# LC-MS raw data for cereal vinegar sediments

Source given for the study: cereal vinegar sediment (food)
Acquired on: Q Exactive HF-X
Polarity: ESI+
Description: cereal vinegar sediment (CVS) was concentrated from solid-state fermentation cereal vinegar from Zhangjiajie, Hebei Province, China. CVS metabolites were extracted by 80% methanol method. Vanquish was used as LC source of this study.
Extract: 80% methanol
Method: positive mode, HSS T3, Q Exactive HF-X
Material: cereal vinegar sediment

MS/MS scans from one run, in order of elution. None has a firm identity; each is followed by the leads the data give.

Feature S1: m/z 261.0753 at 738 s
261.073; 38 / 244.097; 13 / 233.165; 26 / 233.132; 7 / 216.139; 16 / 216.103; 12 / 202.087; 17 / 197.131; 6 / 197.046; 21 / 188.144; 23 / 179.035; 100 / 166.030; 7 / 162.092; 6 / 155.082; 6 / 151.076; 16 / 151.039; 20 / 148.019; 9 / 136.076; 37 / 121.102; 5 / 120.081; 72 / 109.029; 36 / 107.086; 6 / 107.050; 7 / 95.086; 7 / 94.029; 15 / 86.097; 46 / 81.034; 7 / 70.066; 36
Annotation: Small ions: 155.082 C7H11N2O2+, 151.076 C9H11O2+, 121.102 C9H13+, 109.029 C6H5O2+, 107.086 C8H11+, 107.050 C7H7O+, 95.086 C7H11+, 94.029 C5H4NO+, 86.097 C5H12N+, 81.034 C5H5O+, 70.066 C4H8N+. Possible markers: 86.097 (leucine or isoleucine immonium), 70.066 (proline immonium).

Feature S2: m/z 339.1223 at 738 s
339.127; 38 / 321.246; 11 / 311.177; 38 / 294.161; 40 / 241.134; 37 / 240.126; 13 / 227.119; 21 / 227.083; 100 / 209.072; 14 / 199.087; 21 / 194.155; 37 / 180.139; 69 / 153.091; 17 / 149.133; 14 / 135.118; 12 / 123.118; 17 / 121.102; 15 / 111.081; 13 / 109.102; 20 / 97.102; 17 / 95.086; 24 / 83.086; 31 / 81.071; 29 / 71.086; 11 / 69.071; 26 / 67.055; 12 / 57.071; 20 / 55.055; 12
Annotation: Small ions: 149.133 C11H17+, 135.118 C10H15+, 123.118 C9H15+, 121.102 C9H13+, 111.081 C7H11O+, 109.102 C8H13+, 97.102 C7H13+, 95.086 C7H11+, 83.086 C6H11+, 81.071 C6H9+, 71.086 C5H11+, 69.071 C5H9+, 67.055 C5H7+, 57.071 C4H9+, 55.055 C4H7+.

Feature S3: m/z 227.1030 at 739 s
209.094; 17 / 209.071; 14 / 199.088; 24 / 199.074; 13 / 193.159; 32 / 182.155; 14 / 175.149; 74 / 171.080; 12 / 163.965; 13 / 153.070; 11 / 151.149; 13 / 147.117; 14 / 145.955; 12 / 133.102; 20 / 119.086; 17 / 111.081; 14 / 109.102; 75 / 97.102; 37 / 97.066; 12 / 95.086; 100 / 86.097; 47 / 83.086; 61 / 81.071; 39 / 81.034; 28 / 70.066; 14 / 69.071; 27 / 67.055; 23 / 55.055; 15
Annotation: Ion formula probably C10H15N2O4+.
Peak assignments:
  m/z 209.094 C10H13N2O3+ (loss of H2O)
  m/z 119.086 C9H11+
  m/z 111.081 C7H11O+
  m/z 109.102 C8H13+
  m/z 97.102 C7H13+
  m/z 97.066 C6H9O+
  m/z 95.086 C7H11+
  m/z 86.097 C5H12N+
  m/z 83.086 C6H11+
  m/z 81.071 C6H9+
  m/z 81.034 C5H5O+
  m/z 70.066 C4H8N+
  m/z 69.071 C5H9+
  m/z 67.055 C5H7+
  m/z 55.055 C4H7+

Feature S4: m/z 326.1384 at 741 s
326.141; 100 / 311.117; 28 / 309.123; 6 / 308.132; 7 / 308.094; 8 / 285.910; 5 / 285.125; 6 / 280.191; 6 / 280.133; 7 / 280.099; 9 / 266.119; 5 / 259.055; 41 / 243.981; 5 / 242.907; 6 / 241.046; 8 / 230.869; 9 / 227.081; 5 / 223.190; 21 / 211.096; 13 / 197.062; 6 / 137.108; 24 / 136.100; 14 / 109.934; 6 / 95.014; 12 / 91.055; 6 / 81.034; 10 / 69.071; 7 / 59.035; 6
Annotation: Ion formula probably C19H20NO4+.

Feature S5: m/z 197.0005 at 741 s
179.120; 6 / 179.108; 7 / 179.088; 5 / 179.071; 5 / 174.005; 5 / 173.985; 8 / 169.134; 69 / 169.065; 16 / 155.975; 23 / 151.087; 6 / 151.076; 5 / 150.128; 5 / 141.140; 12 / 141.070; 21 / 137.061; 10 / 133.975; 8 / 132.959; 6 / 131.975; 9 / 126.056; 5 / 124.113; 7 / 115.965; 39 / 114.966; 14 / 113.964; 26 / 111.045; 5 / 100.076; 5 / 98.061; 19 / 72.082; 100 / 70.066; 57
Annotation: No annotation.

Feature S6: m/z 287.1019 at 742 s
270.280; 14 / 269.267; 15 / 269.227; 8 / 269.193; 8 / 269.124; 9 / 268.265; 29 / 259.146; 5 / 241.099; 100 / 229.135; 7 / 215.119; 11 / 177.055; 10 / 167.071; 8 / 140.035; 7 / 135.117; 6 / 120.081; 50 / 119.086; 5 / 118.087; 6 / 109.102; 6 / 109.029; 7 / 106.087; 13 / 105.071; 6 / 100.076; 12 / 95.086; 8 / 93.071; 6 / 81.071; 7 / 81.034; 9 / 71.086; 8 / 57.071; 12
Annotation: Ion C15H15N2O4+, likely [M+H]+ of C15H14N2O4; structure open.
Peak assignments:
  m/z 241.099 C14H13N2O2+ (loss of CH2O2)
  m/z 215.119 C13H15N2O+ (loss of C2O3)
  m/z 177.055 C10H9O3+
  m/z 167.071 C9H11O3+
  m/z 140.035 C6H6NO3+
  m/z 120.081 C8H10N+
  m/z 119.086 C9H11+
  m/z 109.029 C6H5O2+
  m/z 105.071 C8H9+
  m/z 100.076 C5H10NO+
  m/z 95.086 C7H11+
  m/z 93.071 C7H9+
  m/z 81.071 C6H9+
  m/z 81.034 C5H5O+
  m/z 57.071 C4H9+

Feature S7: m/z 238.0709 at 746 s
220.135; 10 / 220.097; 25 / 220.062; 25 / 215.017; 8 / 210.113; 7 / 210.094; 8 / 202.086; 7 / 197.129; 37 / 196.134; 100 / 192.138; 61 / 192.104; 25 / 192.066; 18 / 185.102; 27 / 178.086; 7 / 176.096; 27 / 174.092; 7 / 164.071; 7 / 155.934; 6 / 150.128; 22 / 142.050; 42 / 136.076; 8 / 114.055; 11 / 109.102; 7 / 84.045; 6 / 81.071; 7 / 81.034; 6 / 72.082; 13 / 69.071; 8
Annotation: Ion formula probably C11H12NO5+. This spectrum alone may not be enough to confirm it. Much of the strong signal is not assigned to this ion.

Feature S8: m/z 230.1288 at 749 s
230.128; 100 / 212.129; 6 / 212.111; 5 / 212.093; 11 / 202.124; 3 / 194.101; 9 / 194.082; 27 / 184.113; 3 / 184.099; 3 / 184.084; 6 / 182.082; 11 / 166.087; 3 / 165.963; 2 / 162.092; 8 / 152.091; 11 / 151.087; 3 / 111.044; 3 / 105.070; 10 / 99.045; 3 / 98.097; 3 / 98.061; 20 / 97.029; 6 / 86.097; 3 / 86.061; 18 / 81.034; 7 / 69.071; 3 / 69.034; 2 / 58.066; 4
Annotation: Small ions: 151.087 C8H11N2O+, 105.070 C8H9+, 98.097 C6H12N+, 98.061 C5H8NO+, 86.097 C5H12N+, 86.061 C4H8NO+, 81.034 C5H5O+, 69.071 C5H9+, 69.034 C4H5O+, 58.066 C3H8N+.
